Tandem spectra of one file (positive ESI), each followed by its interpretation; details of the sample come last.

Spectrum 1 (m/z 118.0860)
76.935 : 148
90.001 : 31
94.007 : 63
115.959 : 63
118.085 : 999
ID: Ion formula C5H12NO2+; adduct and structure open. It comes off at 10.5 min.

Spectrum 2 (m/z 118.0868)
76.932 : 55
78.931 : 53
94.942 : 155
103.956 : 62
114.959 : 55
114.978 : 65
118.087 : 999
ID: Best ion formula, uncertain: C5H12NO2+. It comes off at 10.5 min.

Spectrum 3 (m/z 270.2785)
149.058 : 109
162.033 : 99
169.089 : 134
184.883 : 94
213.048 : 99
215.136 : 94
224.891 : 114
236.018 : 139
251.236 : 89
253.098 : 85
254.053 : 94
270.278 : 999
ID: Best ion formula, uncertain: C17H36NO+. This scan alone may not settle the call. It comes off at 10.8 min.

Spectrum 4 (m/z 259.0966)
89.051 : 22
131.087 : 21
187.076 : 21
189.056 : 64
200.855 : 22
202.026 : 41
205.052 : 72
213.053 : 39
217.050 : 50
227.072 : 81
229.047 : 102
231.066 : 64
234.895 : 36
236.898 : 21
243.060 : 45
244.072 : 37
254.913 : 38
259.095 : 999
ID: Ion formula C15H15O4+; adduct and structure open. It comes off at 10.8 min.

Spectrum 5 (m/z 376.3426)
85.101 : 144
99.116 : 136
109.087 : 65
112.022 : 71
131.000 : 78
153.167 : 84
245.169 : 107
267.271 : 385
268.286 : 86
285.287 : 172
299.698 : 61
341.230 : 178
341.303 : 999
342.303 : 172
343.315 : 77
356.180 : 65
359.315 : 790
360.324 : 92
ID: Tentatively the lipid MG 18:0 (C21H42O4, [M+NH4]+). It comes off at 10.4 min.
Peak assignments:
85.101 C6H13+
99.116 C7H15+
341.303 C21H41O3+
359.315 C21H43O4+

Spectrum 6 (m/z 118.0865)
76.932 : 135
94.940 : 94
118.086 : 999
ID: Best ion formula, uncertain: C5H12NO2+. It comes off at 10.4 min.

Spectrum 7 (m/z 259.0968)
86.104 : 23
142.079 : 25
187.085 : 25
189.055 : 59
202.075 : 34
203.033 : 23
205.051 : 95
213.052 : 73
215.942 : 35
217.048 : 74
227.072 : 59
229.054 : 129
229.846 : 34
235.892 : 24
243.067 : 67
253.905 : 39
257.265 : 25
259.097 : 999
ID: Ion formula C15H15O4+; adduct and structure open. It comes off at 10.8 min.

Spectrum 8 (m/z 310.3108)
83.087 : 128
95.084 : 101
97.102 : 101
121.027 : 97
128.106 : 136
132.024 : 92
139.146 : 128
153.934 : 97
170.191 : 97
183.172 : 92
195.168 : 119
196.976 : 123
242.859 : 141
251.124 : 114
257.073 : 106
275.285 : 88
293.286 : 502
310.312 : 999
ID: Ion C20H40NO+, likely [M+H]+ of C20H39NO; structure open. It comes off at 10.5 min.

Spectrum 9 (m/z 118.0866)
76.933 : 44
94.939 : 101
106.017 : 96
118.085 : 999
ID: Best ion formula, uncertain: C5H12NO2+. It comes off at 10.5 min.

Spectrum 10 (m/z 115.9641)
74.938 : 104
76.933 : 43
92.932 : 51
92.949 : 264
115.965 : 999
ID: Likely inorganic or metal-containing ion. This scan alone may not settle the call. It comes off at 10.7 min.

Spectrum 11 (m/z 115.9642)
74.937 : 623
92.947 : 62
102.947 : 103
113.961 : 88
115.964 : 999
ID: Likely inorganic or metal-containing ion. This scan alone may not settle the call. It comes off at 10.5 min.

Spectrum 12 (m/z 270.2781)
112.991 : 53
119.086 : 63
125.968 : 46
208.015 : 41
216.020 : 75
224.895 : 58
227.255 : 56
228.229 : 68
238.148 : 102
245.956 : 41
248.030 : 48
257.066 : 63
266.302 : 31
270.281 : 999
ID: Best ion formula, uncertain: C17H36NO+. This scan alone may not settle the call. It comes off at 10.8 min.

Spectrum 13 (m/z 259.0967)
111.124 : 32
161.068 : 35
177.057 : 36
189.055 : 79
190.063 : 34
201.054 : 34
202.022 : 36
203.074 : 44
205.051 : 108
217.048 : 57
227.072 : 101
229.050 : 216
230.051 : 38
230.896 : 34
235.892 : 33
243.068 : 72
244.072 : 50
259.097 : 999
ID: Ion C15H15O4+, likely [M+H]+ of C15H14O4; structure open. It comes off at 10.9 min.
Peak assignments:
189.055 C11H9O3+
201.054 C12H9O3+
205.051 C11H9O4+
217.048 C12H9O4+
229.050 C13H9O4+
259.097 precursor

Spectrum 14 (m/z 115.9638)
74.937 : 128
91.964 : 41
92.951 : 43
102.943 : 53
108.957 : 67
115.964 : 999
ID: Likely inorganic or metal-containing ion. This scan alone may not settle the call. It comes off at 10.6 min.

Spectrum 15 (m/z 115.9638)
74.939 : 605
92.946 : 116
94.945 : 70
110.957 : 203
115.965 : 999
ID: Likely inorganic or metal-containing ion. This scan alone may not settle the call. It comes off at 10.5 min.

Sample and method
Organism or sample type: Citrus sinensis
Acquired on: maXis 4G
Preparation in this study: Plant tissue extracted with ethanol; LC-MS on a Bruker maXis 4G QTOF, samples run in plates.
Strain: Hamlin
Health: Sick
Hlb disease rating: 3
Material: Roots
Genotype: rootstock: Swingle
Data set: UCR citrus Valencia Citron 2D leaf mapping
